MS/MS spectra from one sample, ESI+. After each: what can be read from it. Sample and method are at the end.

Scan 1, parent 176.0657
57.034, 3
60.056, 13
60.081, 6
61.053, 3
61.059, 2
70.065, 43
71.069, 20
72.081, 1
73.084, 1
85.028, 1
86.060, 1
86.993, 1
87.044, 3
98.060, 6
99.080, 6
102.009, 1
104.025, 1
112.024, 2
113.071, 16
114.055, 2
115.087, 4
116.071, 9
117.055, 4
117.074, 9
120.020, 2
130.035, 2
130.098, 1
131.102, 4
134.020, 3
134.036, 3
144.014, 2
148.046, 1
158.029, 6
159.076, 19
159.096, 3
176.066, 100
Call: Low-mass fragments fit 113.071 C5H9N2O+, 98.060 C5H8NO+. RT 17 s.

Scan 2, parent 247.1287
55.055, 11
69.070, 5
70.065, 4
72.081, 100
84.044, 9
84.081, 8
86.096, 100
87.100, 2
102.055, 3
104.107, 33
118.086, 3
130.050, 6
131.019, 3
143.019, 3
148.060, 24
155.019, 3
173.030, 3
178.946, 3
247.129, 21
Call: [M+H]+ of C10H18N2O5; probably Val-Glu, CC(C)C(N)C(=O)NC(CCC(=O)O)C(=O)O or a near isomer. Class: Carboxylic acids and derivatives. RT 20 s.
Chance of each structure for C10H18N2O5 [M+H]+: Val-Glu, CC(C)C(N)C(=O)NC(CCC(=O)O)C(=O)O (0.71); none of these (0.29)
Assigned peaks: 247.129 C10H19N2O5+ precursor; 148.060 C5H10NO4+ (C5H9NO lost); 130.050 C5H8NO3+ (C5H11NO2 lost); 104.107 C5H14NO+ (C5H5NO4 lost); 86.096 C5H12N+ (C5H7NO5 lost); 84.081 C5H10N+ (C5H9NO5 lost); 84.044 C4H6NO+ (C6H13NO4 lost); 72.081 C4H10N+ (C6H9NO5 lost); 70.065 C4H8N+ (C6H11NO5 lost); 69.070 C5H9+ (C5H10N2O5 lost); 55.055 C4H7+ (C6H12N2O5 lost)

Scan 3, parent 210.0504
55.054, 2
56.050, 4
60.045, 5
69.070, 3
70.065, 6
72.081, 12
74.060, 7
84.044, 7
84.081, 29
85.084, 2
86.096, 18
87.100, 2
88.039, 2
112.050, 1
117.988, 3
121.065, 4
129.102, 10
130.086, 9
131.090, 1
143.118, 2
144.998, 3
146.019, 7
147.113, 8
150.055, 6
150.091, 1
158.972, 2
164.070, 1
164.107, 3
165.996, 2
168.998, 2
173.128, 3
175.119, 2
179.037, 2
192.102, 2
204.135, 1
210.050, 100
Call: Low-mass fragments fit 88.039 C3H6NO2+, 84.044 C4H6NO+, 74.060 C3H8NO+, 60.045 C2H6NO+, 56.050 C3H6N+, 55.054 C4H7+. RT 23 s.

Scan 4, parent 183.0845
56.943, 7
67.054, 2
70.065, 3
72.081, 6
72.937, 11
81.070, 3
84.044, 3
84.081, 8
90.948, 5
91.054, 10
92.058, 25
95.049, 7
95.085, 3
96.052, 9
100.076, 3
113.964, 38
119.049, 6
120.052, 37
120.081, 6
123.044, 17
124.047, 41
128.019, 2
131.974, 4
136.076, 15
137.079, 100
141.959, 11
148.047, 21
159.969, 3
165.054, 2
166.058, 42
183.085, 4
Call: The ion is C9H12NO3+. The selected precursor is its M+1 isotope peak. RT 30 s.

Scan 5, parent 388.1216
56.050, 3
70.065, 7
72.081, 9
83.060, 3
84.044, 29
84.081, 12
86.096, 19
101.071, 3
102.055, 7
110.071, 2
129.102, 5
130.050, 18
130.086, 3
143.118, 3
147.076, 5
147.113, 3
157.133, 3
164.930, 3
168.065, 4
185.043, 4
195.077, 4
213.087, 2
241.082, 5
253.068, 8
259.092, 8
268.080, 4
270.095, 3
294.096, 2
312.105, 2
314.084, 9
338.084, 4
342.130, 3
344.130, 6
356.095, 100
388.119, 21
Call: Mass differences fit CH4O to 356.095. Low-mass fragments fit 147.076 C5H11N2O3+, 130.050 C5H8NO3+, 102.055 C4H8NO2+, 86.096 C5H12N+, 84.081 C5H10N+, 84.044 C4H6NO+, 72.081 C4H10N+, 70.065 C4H8N+. RT 36 s.

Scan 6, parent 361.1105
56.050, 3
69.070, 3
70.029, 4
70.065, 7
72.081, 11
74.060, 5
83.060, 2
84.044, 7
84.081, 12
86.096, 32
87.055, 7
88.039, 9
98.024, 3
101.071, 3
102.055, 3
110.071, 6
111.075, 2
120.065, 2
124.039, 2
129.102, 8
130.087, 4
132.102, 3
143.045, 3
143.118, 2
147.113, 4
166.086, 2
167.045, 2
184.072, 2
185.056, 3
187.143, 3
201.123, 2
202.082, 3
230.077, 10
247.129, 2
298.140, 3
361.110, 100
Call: Low-mass fragments fit 147.113 C6H15N2O2+, 143.118 C7H15N2O+, 143.045 C5H7N2O3+, 132.102 C6H14NO2+, 130.087 C6H12NO2+, 129.102 C6H13N2O+, 124.039 C6H6NO2+, 120.065 C4H10NO3+, 110.071 C5H8N3+, 102.055 C4H8NO2+, 101.071 C4H9N2O+, 98.024 C4H4NO2+, 88.039 C3H6NO2+, 87.055 C3H7N2O+, 86.096 C5H12N+, 84.081 C5H10N+, 84.044 C4H6NO+, 83.060 C4H7N2+, 74.060 C3H8NO+, 72.081 C4H10N+, 70.065 C4H8N+, 70.029 C3H4NO+, 69.070 C5H9+, 56.050 C3H6N+. RT 43 s.

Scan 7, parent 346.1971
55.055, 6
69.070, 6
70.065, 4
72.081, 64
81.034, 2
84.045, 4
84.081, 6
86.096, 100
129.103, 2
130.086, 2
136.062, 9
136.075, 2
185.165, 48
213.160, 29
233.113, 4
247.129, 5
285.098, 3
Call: Tentatively Val-Val-Glu, CC(C)C(N)C(=O)NC(C(=O)NC(CCC(=O)O)C(=O)O)C(C)C or a related isomer (C15H27N3O6, [M+H]+). RT 70 s.
Chance of each structure for C15H27N3O6 [M+H]+: Val-Val-Glu, CC(C)C(N)C(=O)NC(C(=O)NC(CCC(=O)O)C(=O)O)C(C)C (0.23); Val-Glu-Val, CC(C)C(N)C(=O)NC(CCC(=O)O)C(=O)NC(C(=O)O)C(C)C (0.03); none of these (0.74)
Assigned peaks: 247.129 C10H19N2O5+ (C5H9NO lost); 213.160 C11H21N2O2+ (C4H7NO4 lost); 185.165 C10H21N2O+ (C5H7NO5 lost); 86.096 C5H12N+; 84.081 C5H10N+; 72.081 C4H10N+; 69.070 C5H9+; 55.055 C4H7+

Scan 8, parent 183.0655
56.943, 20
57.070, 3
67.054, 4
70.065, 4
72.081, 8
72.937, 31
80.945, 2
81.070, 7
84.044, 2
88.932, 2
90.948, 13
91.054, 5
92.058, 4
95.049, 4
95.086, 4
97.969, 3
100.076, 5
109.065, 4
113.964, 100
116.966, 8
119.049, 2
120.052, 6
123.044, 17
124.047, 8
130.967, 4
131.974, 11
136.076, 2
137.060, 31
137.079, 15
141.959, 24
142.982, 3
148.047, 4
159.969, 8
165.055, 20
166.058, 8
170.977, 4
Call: Mass differences fit H2O to 165.055, CH2O2 to 137.060, C2H4O2 to 123.044. Low-mass fragments fit 137.060 C8H9O2+, 123.044 C7H7O2+, 91.054 C7H7+, 81.070 C6H9+. RT 72 s.

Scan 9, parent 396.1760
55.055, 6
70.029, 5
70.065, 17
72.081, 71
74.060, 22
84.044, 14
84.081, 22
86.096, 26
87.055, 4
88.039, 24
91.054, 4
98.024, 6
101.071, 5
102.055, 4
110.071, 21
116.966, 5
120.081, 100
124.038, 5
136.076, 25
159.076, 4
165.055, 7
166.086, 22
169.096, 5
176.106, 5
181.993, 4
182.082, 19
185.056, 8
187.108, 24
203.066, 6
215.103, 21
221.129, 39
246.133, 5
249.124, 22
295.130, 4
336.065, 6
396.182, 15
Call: [M+H]+ of C18H25N3O7; probably Thr-Phe-Glu, CC(O)C(N)C(=O)NC(Cc1ccccc1)C(=O)NC(CCC(=O)O)C(=O)O or a near isomer. Class: Polypeptides. RT 103 s.
Chance of each structure for C18H25N3O7 [M+H]+: Thr-Phe-Glu, CC(O)C(N)C(=O)NC(Cc1ccccc1)C(=O)NC(CCC(=O)O)C(=O)O (0.71); Phe-Thr-Glu, CC(O)C(NC(=O)C(N)Cc1ccccc1)C(=O)NC(CCC(=O)O)C(=O)O (0.03); none of these (0.26)
Assigned peaks: 295.130 C14H19N2O5+ (C4H7NO2 lost); 249.124 C13H17N2O3+ (C5H9NO4 lost); 246.133 C11H20NO5+ (C7H6N2O2 lost); 221.129 C12H17N2O2+ (C6H9NO5 lost); 215.103 C9H15N2O4+ (C9H11NO3 lost); 203.066 C7H11N2O5+ (C11H15NO2 lost); 187.108 C8H15N2O3+; 185.056 C7H9N2O4+; 182.082 C9H12NO3+; 176.106 C11H14NO+; 169.096 C8H13N2O2+; 166.086 C9H12NO2+; 165.055 C9H9O3+; 136.076 C8H10NO+; 120.081 C8H10N+; 110.071 C5H8N3+; 102.055 C4H8NO2+; 101.071 C4H9N2O+; 98.024 C4H4NO2+; 88.039 C3H6NO2+; 87.055 C3H7N2O+; 86.096 C5H12N+; 84.081 C5H10N+; 84.044 C4H6NO+; 74.060 C3H8NO+; 72.081 C4H10N+; 70.065 C4H8N+; 70.029 C3H4NO+; 55.055 C4H7+

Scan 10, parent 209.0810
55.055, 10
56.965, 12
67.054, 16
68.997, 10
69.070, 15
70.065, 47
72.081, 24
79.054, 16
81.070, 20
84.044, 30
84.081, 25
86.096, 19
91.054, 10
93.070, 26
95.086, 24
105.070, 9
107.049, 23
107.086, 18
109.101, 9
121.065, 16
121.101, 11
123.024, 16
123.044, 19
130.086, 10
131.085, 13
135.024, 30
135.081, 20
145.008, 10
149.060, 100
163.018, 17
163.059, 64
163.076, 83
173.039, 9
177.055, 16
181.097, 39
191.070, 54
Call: Mass differences fit H2O to 191.070, CH2O2 to 163.076, C2H4O2 to 149.060, C2H2O3 to 135.081. Low-mass fragments fit 135.081 C9H11O+, 131.085 C10H11+, 130.086 C6H12NO2+, 123.044 C7H7O2+, 121.101 C9H13+, 121.065 C8H9O+, 107.086 C8H11+, 107.049 C7H7O+, 105.070 C8H9+, 95.086 C7H11+, 93.070 C7H9+, 91.054 C7H7+, 84.044 C4H6NO+, 81.070 C6H9+, 79.054 C6H7+, 72.081 C4H10N+, 70.065 C4H8N+, 69.070 C5H9+, 67.054 C5H7+, 55.055 C4H7+. RT 122 s.

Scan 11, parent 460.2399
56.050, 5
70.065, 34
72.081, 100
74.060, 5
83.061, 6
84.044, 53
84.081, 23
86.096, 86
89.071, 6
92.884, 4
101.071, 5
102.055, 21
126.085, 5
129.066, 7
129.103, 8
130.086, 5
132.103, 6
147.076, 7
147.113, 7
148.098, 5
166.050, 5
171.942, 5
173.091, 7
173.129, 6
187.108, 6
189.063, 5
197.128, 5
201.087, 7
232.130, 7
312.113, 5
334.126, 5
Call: C19H34N5O8+; most likely C19H33N5O8 as [M+H]+. No structure assigned. RT 128 s.
Assigned peaks: 232.130 C9H18N3O4+; 201.087 C8H13N2O4+; 197.128 C10H17N2O2+; 187.108 C8H15N2O3+; 173.129 C8H17N2O2+; 173.091 C7H13N2O3+; 166.050 C8H8NO3+; 147.113 C6H15N2O2+; 147.076 C5H11N2O3+; 130.086 C6H12NO2+; 129.103 C6H13N2O+; 129.066 C5H9N2O2+; 102.055 C4H8NO2+; 101.071 C4H9N2O+; 89.071 C3H9N2O+; 86.096 C5H12N+; 84.081 C5H10N+; 84.044 C4H6NO+; 83.061 C4H7N2+; 74.060 C3H8NO+; 72.081 C4H10N+; 70.065 C4H8N+; 56.050 C3H6N+

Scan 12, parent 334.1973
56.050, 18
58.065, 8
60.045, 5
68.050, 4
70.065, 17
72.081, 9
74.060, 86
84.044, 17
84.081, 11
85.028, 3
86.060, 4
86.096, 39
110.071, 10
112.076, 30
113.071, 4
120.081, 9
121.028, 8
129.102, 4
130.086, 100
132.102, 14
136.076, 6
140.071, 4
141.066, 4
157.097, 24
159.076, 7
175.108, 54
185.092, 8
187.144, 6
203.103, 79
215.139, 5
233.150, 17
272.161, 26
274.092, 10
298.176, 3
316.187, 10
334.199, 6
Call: Tentatively Thr-Thr-Leu, CC(C)CC(NC(=O)C(NC(=O)C(N)C(C)O)C(C)O)C(=O)O or a related isomer (C14H27N3O6, [M+H]+). Class: Polypeptides. RT 133 s.
Chance of each structure for C14H27N3O6 [M+H]+: Thr-Thr-Leu, CC(C)CC(NC(=O)C(NC(=O)C(N)C(C)O)C(C)O)C(=O)O (0.15); Thr-Thr-Ile, CCC(C)C(NC(=O)C(NC(=O)C(N)C(C)O)C(C)O)C(=O)O (0.11); none of these (0.74)
Assigned peaks: 334.199 C14H28N3O6+ precursor; 316.187 C14H26N3O5+ (H2O lost); 272.161 C12H22N3O4+ (C2H6O2 lost); 233.150 C10H21N2O4+ (C4H7NO2 lost); 215.139 C10H19N2O3+ (C4H9NO3 lost); 203.103 C8H15N2O4+ (C6H13NO2 lost); 187.144 C9H19N2O2+ (C5H9NO4 lost); 185.092 C8H13N2O3+ (C6H15NO3 lost); 175.108 C7H15N2O3+ (C7H13NO3 lost); 159.076 C6H11N2O3+ (C8H17NO3 lost); 157.097 C7H13N2O2+ (C7H15NO4 lost); 141.066 C6H9N2O2+ (C8H19NO4 lost); 136.076 C8H10NO+ (C6H18N2O5 lost); 132.102 C6H14NO2+; 130.086 C6H12NO2+; 129.102 C6H13N2O+; 121.028 C7H5O2+; 120.081 C8H10N+; 112.076 C6H10NO+; 110.071 C5H8N3+; 86.096 C5H12N+; 84.081 C5H10N+; 84.044 C4H6NO+; 74.060 C3H8NO+; 72.081 C4H10N+; 70.065 C4H8N+; 60.045 C2H6NO+; 58.065 C3H8N+; 56.050 C3H6N+

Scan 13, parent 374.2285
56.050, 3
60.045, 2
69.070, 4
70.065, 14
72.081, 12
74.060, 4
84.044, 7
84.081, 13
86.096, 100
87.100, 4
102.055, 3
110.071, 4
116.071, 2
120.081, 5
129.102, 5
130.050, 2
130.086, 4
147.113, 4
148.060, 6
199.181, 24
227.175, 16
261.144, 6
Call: Tentatively Ile-Ile-Glu, CCC(C)C(N)C(=O)NC(C(=O)NC(CCC(=O)O)C(=O)O)C(C)CC or a related isomer (C17H31N3O6, [M+H]+). RT 138 s.
Chance of each structure for C17H31N3O6 [M+H]+: Ile-Ile-Glu, CCC(C)C(N)C(=O)NC(C(=O)NC(CCC(=O)O)C(=O)O)C(C)CC (0.16); Leu-Leu-Glu, CC(C)CC(N)C(=O)NC(CC(C)C)C(=O)NC(CCC(=O)O)C(=O)O (0.10); Ile-Leu-Glu, CCC(C)C(N)C(=O)NC(CC(C)C)C(=O)NC(CCC(=O)O)C(=O)O (0.07); Leu-Ile-Glu, CCC(C)C(NC(=O)C(N)CC(C)C)C(=O)NC(CCC(=O)O)C(=O)O (0.05); none of these (0.62)
Assigned peaks: 261.144 C11H21N2O5+ (C6H11NO lost); 227.175 C12H23N2O2+ (C5H9NO4 lost); 199.181 C11H23N2O+ (C6H9NO5 lost); 148.060 C5H10NO4+; 129.102 C6H13N2O+; 120.081 C8H10N+; 110.071 C5H8N3+; 86.096 C5H12N+; 84.081 C5H10N+; 84.044 C4H6NO+; 74.060 C3H8NO+; 72.081 C4H10N+; 70.065 C4H8N+; 69.070 C5H9+

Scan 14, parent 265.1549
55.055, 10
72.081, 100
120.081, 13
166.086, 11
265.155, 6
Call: [M+H]+ of C14H20N2O3; probably Valylphenylalanine, CC(C)C(N)C(=O)NC(Cc1ccccc1)C(=O)O or a near isomer. RT 138 s.
Chance of each structure for C14H20N2O3 [M+H]+: Valylphenylalanine, CC(C)C(N)C(=O)NC(Cc1ccccc1)C(=O)O (0.38); none of these (0.62)
Assigned peaks: 265.155 C14H21N2O3+ precursor; 166.086 C9H12NO2+ (C5H9NO lost); 120.081 C8H10N+ (C6H11NO3 lost); 72.081 C4H10N+ (C10H11NO3 lost); 55.055 C4H7+

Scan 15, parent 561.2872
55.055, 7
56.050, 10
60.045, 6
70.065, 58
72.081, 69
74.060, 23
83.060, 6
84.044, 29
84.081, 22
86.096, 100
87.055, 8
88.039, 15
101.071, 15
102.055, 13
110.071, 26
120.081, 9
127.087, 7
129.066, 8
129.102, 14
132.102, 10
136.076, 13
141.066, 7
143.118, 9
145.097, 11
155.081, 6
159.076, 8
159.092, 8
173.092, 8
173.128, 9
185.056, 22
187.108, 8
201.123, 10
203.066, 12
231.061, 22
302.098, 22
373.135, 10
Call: Low-mass fragments fit 173.128 C8H17N2O2+, 173.092 C7H13N2O3+, 159.092 C10H11N2+, 159.076 C6H11N2O3+, 155.081 C7H11N2O2+, 145.097 C6H13N2O2+, 143.118 C7H15N2O+, 141.066 C6H9N2O2+, 136.076 C8H10NO+, 132.102 C6H14NO2+, 129.102 C6H13N2O+, 129.066 C5H9N2O2+, 127.087 C6H11N2O+, 120.081 C8H10N+, 110.071 C5H8N3+, 102.055 C4H8NO2+, 101.071 C4H9N2O+, 88.039 C3H6NO2+, 87.055 C3H7N2O+, 86.096 C5H12N+, 84.081 C5H10N+, 84.044 C4H6NO+, 83.060 C4H7N2+, 74.060 C3H8NO+, 72.081 C4H10N+, 70.065 C4H8N+, 60.045 C2H6NO+, 56.050 C3H6N+, 55.055 C4H7+. Ranked ion formulas (unconfirmed): C23H41N6O10+ (100% of fragment height). RT 139 s.

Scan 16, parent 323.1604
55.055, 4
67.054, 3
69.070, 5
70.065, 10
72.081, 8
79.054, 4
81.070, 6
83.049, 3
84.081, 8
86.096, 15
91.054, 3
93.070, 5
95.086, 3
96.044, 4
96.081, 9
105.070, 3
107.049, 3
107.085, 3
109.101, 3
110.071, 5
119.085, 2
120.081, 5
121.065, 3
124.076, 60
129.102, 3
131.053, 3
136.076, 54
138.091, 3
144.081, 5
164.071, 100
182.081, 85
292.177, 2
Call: Best ion formula, uncertain: C16H23N2O5+. Another ion of the same compound would help confirm this. RT 145 s.
Assigned peaks: 182.081 C9H12NO3+ (C7H11NO2 lost); 164.071 C9H10NO2+ (C7H13NO3 lost); 144.081 C10H10N+ (C6H13NO5 lost); 136.076 C8H10NO+ (C8H13NO4 lost); 124.076 C7H10NO+ (C9H13NO4 lost); 120.081 C8H10N+; 96.081 C6H10N+; 96.044 C5H6NO+; 93.070 C7H9+; 86.096 C5H12N+; 84.081 C5H10N+; 81.070 C6H9+; 72.081 C4H10N+; 70.065 C4H8N+; 69.070 C5H9+; 55.055 C4H7+

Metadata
Sample origin: Mus musculus
Mass spectrometer: Q Exactive
Sample: material: colon contents; time: 89 days post infection; method: reverse phase C8, positive ESI, Q Exactive Plus, ddMS2; treatment: uninfected control
Title: Mice GIMap Large-Intestine Positive
MassIVE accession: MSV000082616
